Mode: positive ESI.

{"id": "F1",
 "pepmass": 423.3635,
 "msms": [[95.0853, 64, "C7H11+"], [109.1014, 146, "C8H13+"], [119.0854, 78, "C9H11+"], [123.1179, 58], [137.1332, 62, "C10H17+"], [157.1013, 58, "C12H13+"], [159.1167, 66, "C12H15+"], [161.1322, 54], [165.1647, 54, "C12H21+"], [173.1323, 419, "C13H17+"], [185.1312, 58], [187.1498, 91], [189.1645, 77, "C14H21+"], [191.1814, 98], [199.1478, 119, "C15H19+"], [203.1436, 344, "C14H19O+"], [203.1778, 61], [205.1950, 55, "C15H25+"], [213.1650, 81], [217.1617, 70], [217.1940, 235, "C16H25+"], [227.1801, 84, "C17H23+"], [229.1609, 62], [233.1920, 86], [241.1954, 131, "C18H25+"], [243.1755, 140, "C17H23O+"], [245.1894, 67, "C17H25O+"], [259.2070, 171, "C18H27O+"], [267.2140, 57], [295.2407, 67, "C22H31+"], [335.2733, 123, "C25H35+ (C5H12O lost)"], [337.2917, 576], [338.2935, 90], [405.3528, 313, "C30H45+ (H2O lost)"], [406.3568, 77], [423.3607, 999, "precursor"]]}
Ion formula probably C30H47O+. Observed at 16.6 min.

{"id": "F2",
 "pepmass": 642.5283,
 "msms": [[81.0695, 38], [93.0711, 42], [95.0866, 65], [99.0797, 34], [107.0855, 57, "C8H11+"], [109.1016, 75, "C8H13+"], [121.1019, 64], [131.0851, 45, "C10H11+"], [133.1015, 46], [135.1166, 78], [147.1187, 51], [149.1343, 94], [161.1336, 45], [163.1498, 87], [167.1075, 97, "C10H15O2+"], [173.1333, 69, "C13H17+"], [177.1621, 60], [187.1470, 34], [239.2374, 49, "C16H31O+"], [243.2123, 187], [261.2214, 658, "C18H29O+"], [262.2257, 43], [277.2133, 38], [313.2737, 999, "C19H37O3+"], [314.2749, 94], [317.2456, 46], [335.2584, 729, "C21H35O3+"], [336.2643, 105], [351.2516, 62, "C21H35O4+"], [368.2518, 37], [423.3609, 48], [481.3914, 119], [493.3880, 77], [573.4883, 288], [574.4861, 57], [591.4988, 181]]}
Ion formula probably C37H72NO7+. This scan alone may not settle the call. Observed at 16.7 min.

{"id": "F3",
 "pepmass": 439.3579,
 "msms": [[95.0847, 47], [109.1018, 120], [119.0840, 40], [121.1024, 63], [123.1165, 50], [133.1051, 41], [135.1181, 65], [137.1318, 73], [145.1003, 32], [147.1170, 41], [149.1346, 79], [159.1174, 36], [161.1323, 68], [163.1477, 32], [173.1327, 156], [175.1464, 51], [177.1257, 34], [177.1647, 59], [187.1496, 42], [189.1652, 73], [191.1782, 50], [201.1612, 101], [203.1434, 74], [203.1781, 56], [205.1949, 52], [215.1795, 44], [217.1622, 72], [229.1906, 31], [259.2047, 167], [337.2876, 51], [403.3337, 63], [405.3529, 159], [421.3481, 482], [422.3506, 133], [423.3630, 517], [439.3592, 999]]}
Ion formula C30H47O2+; adduct and structure open. Observed at 16.7 min.

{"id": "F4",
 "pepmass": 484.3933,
 "msms": [[85.1021, 62, "C6H13+"], [99.1191, 39], [111.1156, 61], [125.1334, 79, "C9H17+"], [139.1505, 66], [149.1315, 35], [153.1631, 45, "C11H21+"], [159.1195, 60], [187.1488, 33], [201.1644, 46, "C15H21+"], [209.2269, 43, "C15H29+"], [223.1233, 33], [237.1419, 36], [241.1963, 31], [261.2540, 51], [283.2422, 112], [297.2533, 41], [301.2531, 128], [315.2686, 75], [319.2183, 137], [333.2303, 59], [337.2267, 39], [395.3657, 546], [396.3699, 105], [413.3784, 999], [413.4342, 42], [414.3820, 195], [431.3434, 395, "C29H48Cl+ (2 H2O + NH3 lost)"], [432.3501, 45], [449.3532, 178, "C29H50ClO+ (H2O + NH3 lost)"]]}
Ion formula probably C29H55ClNO2+. Observed at 16.8 min.

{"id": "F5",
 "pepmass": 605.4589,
 "msms": [[81.0344, 191, "C5H5O+"], [95.0481, 177], [109.1012, 285, "C8H13+"], [121.1010, 281], [123.1141, 191], [133.1032, 223], [135.1169, 233], [137.1310, 217], [145.0992, 168], [147.1179, 279], [149.1317, 257], [151.1123, 999, "C10H15O+"], [159.1171, 192, "C12H15+"], [161.1309, 203], [173.1348, 254], [175.1470, 240], [183.1008, 185, "C10H15O3+"], [187.1499, 286], [201.1625, 197], [213.1639, 177, "C16H21+"], [215.1815, 162], [225.1642, 374, "C17H21+"], [231.1728, 190], [239.1784, 190, "C18H23+"], [243.1740, 329, "C17H23O+"], [255.2124, 178], [275.2012, 213, "C18H27O2+"], [361.2892, 511, "C27H37+"], [377.2856, 225, "C27H37O+"], [379.2991, 771, "C27H39O+"], [419.3311, 221, "C30H43O+"], [437.3394, 421, "C30H45O2+"], [529.3967, 201], [547.4133, 366, "C37H55O3+ (C3H6O lost)"], [587.4581, 201], [605.4595, 563, "precursor"]]}
Ion formula probably C40H61O4+. Likely class: Prenol lipids. Observed at 16.8 min.

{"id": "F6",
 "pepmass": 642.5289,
 "msms": [[81.0696, 82, "C6H9+"], [93.0701, 57, "C7H9+"], [95.0857, 129, "C7H11+"], [109.1005, 104, "C8H13+"], [121.1009, 63], [123.1173, 50], [133.1014, 51], [135.1160, 98], [139.1107, 60, "C9H15O+"], [145.1008, 50, "C11H13+"], [147.1177, 82], [149.1325, 114], [151.1118, 100, "C10H15O+"], [159.1174, 81, "C12H15+"], [161.1329, 62], [163.1487, 50], [195.1392, 84], [239.2371, 128, "C16H31O+"], [243.2099, 119, "C18H27+"], [261.2208, 377, "C18H29O+"], [277.2153, 168, "C18H29O2+"], [313.2740, 955, "C19H37O3+"], [313.3151, 51], [314.2774, 90], [317.2455, 51], [335.2578, 456, "C21H35O3+"], [336.2643, 51], [351.2526, 174, "C21H35O4+"], [404.3433, 65], [422.3503, 60], [467.3695, 95], [507.4041, 999], [508.4090, 174], [573.4872, 217], [589.4846, 51, "C37H65O5+ (2 H2O + NH3 lost)"], [591.4984, 121]]}
Ion formula probably C37H72NO7+. This scan alone may not settle the call. Observed at 16.8 min.

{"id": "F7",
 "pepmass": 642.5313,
 "msms": [[81.0703, 56, "C6H9+"], [93.0701, 43, "C7H9+"], [95.0859, 84, "C7H11+"], [109.1017, 80, "C8H13+"], [121.1007, 32], [123.1174, 47], [135.1173, 46], [139.1119, 35], [149.1326, 88], [151.1119, 33], [159.1162, 45, "C12H15+"], [161.1326, 36], [163.1478, 44], [177.1279, 38], [195.1378, 60, "C12H19O2+"], [239.2364, 108, "C16H31O+"], [243.2109, 108, "C18H27+"], [259.2057, 35], [261.2215, 324, "C18H29O+"], [262.2238, 32], [277.2164, 122, "C18H29O2+"], [313.2734, 803, "C19H37O3+"], [314.2764, 96], [317.2470, 35], [335.2586, 393, "C21H35O3+"], [336.2596, 48], [351.2528, 129, "C21H35O4+"], [467.3727, 231, "C28H51O5+"], [468.3766, 43], [507.4054, 999], [508.4074, 211], [573.4886, 312], [574.4916, 70], [589.4828, 70, "C37H65O5+ (2 H2O + NH3 lost)"], [591.4977, 148], [592.5005, 35]]}
Ion formula probably C37H72NO7+. Observed at 16.8 min.

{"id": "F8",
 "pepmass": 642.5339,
 "msms": [[81.0704, 34], [93.0696, 31], [95.0857, 61, "C7H11+"], [109.1013, 66, "C8H13+"], [123.1172, 32], [135.1174, 35], [149.1324, 63], [151.1122, 32], [159.1180, 35], [163.1485, 49], [195.1384, 48, "C12H19O2+"], [239.2366, 88, "C16H31O+"], [243.2100, 106, "C18H27+"], [261.2213, 374, "C18H29O+"], [262.2243, 44], [277.2160, 133, "C18H29O2+"], [313.2741, 774, "C19H37O3+"], [314.2775, 82], [335.2586, 424, "C21H35O3+"], [336.2611, 60], [351.2531, 156, "C21H35O4+"], [467.3744, 425, "C28H51O5+"], [468.3774, 67], [507.4065, 999], [508.4090, 152], [573.4891, 168], [574.4924, 47], [589.4818, 39], [591.4984, 151], [592.5051, 33]]}
Ion formula probably C37H72NO7+. This scan alone may not settle the call. Observed at 16.9 min.

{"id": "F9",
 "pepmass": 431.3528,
 "msms": [[83.0852, 29, "C6H11+"], [95.0848, 26, "C7H11+"], [109.1019, 34, "C8H13+"], [113.1346, 20], [119.0862, 40, "C9H11+"], [135.0849, 19], [151.0765, 60], [165.0554, 26, "C9H9O3+"], [165.0886, 161], [165.1626, 28], [166.0942, 73], [167.0709, 477, "C9H11O3+"], [168.0737, 30], [177.0919, 35, "C11H13O2+"], [179.0718, 39], [179.1066, 19], [189.0929, 25], [191.1085, 19], [193.0828, 37], [193.1167, 21], [195.1016, 19], [203.1078, 32], [207.1026, 90, "C12H15O3+"], [217.1220, 20, "C14H17O2+"], [221.1187, 32], [235.1332, 23, "C14H19O3+"], [291.1904, 19], [291.3010, 24], [319.2307, 20], [395.3705, 20], [403.3524, 43], [413.3578, 33], [413.3998, 25], [414.3483, 24], [414.3947, 20], [431.3533, 999, "precursor"]]}
Ion C28H47O3+, likely [M+H]+ of C28H46O3; structure open. This scan alone may not settle the call. Observed at 16.9 min.
Candidates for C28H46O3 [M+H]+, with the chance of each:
  CC(=CCC1=C(O)C(C)=C(C)C(=O)C1=O)CCCC(C)CCCC(C)CCCC(C)C, p=0.23
  CC1=C(C)C2=C(CCC(C)(CCCC(C)CCCC(C)CCCC(C)C)O2)C(=O)C1=O, p=0.17
  2-hexadecyl-2,7,8-trimethyl-3,4-dihydrochromene-5,6-dione, CCCCCCCCCCCCCCCCC1(C)CCC2=C(O1)C(C)=C(C)C(=O)C2=O, p=0.03
  not listed, p=0.57

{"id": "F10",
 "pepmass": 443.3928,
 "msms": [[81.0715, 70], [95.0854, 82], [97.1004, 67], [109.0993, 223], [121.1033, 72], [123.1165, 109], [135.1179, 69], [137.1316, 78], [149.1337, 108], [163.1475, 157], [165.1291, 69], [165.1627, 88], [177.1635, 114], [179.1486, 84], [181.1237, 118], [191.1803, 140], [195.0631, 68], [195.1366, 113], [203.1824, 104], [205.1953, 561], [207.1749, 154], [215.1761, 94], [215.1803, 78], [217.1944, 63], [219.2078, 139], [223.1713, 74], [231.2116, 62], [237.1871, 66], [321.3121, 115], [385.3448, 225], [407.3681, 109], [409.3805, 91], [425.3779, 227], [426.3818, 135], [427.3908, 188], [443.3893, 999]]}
Low-mass fragments fit 137.1316 C10H17+, 97.1004 C7H13+, 95.0854 C7H11+. Formula: undetermined. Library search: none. Observed at 16.9 min.

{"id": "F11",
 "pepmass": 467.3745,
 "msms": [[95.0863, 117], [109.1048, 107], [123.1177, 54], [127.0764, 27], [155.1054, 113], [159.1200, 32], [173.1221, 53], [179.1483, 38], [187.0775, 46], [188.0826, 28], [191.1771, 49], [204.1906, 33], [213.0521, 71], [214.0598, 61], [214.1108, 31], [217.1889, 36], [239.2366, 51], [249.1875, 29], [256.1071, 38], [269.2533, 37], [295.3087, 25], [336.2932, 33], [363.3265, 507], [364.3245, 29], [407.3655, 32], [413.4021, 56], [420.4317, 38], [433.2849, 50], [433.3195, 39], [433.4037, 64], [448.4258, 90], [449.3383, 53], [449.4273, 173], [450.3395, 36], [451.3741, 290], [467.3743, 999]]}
Ion formula probably C28H51O5+. May be an in-source fragment. Observed at 16.9 min.

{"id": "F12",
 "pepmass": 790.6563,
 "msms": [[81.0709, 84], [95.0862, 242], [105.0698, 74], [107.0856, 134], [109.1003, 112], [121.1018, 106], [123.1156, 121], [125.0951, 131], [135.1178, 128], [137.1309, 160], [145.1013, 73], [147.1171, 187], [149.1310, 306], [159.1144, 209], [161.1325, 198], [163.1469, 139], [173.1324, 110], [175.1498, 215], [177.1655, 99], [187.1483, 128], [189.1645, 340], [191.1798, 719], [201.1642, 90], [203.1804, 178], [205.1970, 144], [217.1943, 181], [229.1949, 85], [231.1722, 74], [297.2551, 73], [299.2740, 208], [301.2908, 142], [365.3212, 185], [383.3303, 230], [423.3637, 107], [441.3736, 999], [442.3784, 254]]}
Low-mass fragments fit 173.1324 C13H17+, 145.1013 C11H13+, 109.1003 C8H13+, 107.0856 C8H11+, 105.0698 C8H9+, 95.0862 C7H11+. Formula: undetermined. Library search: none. Observed at 16.9 min.

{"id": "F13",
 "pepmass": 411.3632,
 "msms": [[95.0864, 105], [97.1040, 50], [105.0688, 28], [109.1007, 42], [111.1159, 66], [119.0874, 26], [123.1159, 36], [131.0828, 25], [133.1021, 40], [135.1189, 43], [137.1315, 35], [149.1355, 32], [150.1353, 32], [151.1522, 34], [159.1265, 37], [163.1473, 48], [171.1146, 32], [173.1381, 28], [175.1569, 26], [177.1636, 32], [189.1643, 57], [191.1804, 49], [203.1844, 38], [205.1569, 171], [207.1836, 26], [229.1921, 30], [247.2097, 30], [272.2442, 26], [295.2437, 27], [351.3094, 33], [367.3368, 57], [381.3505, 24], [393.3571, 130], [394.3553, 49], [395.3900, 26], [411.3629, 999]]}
Ion formula probably C29H47O+. Observed at 17.0 min.

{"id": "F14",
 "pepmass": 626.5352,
 "msms": [[93.0709, 46], [95.0862, 63, "C7H11+"], [107.0848, 43, "C8H11+"], [109.1002, 52, "C8H13+"], [119.0867, 40], [121.1007, 38], [123.1178, 66], [133.1024, 41], [147.1155, 55], [149.1310, 78], [159.1167, 44, "C12H15+"], [161.1329, 54], [163.1492, 115], [173.1325, 49, "C13H17+"], [177.1641, 66, "C13H21+"], [187.1492, 50], [189.1631, 38], [191.1788, 50, "C14H23+"], [217.1929, 34], [233.2231, 59], [239.2376, 55, "C16H31O+"], [243.2114, 241, "C18H27+"], [261.2202, 694, "C18H29O+"], [262.2239, 70], [313.2734, 999, "C19H37O3+"], [314.2775, 94], [317.2480, 84, "C21H33O2+"], [335.2582, 758, "C21H35O3+"], [336.2600, 86], [421.3494, 48], [422.3514, 56], [423.3607, 48], [573.4867, 502, "C37H65O4+ (2 H2O + NH3 lost)"], [574.4885, 129], [591.4969, 170, "C37H67O5+ (H2O + NH3 lost)"], [592.5006, 64]]}
Ion formula probably C37H72NO6+. Observed at 17.0 min.

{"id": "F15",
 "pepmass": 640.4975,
 "msms": [[109.1019, 240, "C8H13+"], [121.1007, 196], [123.1164, 167], [125.0974, 125], [133.1004, 105], [135.1175, 97], [137.1325, 163, "C10H17+"], [147.1177, 143], [149.0960, 118, "C10H13O+"], [149.1297, 92], [151.1122, 284, "C10H15O+"], [159.1192, 96], [161.1325, 107], [165.1275, 94, "C11H17O+"], [169.1205, 115], [175.1469, 145], [187.1481, 103, "C14H19+"], [189.1656, 125], [253.1421, 140, "C14H21O4+"], [265.1975, 165], [275.2021, 212], [293.2140, 165, "C21H27N+•"], [311.2375, 172, "C22H31O+"], [313.2729, 504, "C19H37O3+"], [321.2560, 102, "C24H33+"], [361.2878, 106, "C27H37+"], [367.2493, 251, "C21H35O5+"], [379.2969, 274], [403.3370, 583, "C30H43+"], [404.3404, 170], [421.3452, 999, "C30H45O+"], [422.3507, 219], [437.3422, 251, "C30H45O2+"], [455.3526, 152, "C30H47O3+"], [589.4630, 271], [605.4811, 219, "C40H63NO3+•"]]}
Ion formula probably C40H66NO5+. This scan alone may not settle the call. Observed at 17.1 min.

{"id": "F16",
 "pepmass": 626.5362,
 "msms": [[81.0703, 31], [95.0857, 49, "C7H11+"], [109.1008, 44, "C8H13+"], [121.1018, 34], [135.1172, 44], [145.1009, 32], [149.1326, 65], [161.1322, 39], [163.1478, 95], [173.1308, 33], [177.1637, 45, "C13H21+"], [233.2258, 45, "C17H29+"], [239.2367, 32], [243.2095, 207, "C18H27+"], [261.2208, 638, "C18H29O+"], [262.2254, 57], [313.2732, 999, "C19H37O3+"], [314.2769, 99], [317.2463, 42, "C21H33O2+"], [335.2579, 845, "C21H35O3+"], [336.2616, 133], [573.4876, 253, "C37H65O4+ (2 H2O + NH3 lost)"], [574.4907, 68], [591.4977, 166, "C37H67O5+ (H2O + NH3 lost)"], [592.5008, 36]]}
Ion formula probably C37H72NO6+. Observed at 17.1 min.

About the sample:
Source given for the study: eudicotyledons
Mass spectrometer: Maxis II q-TOF
Preparation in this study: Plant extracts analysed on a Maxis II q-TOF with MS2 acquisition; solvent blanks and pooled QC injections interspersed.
Data set: Various plant parts
Repository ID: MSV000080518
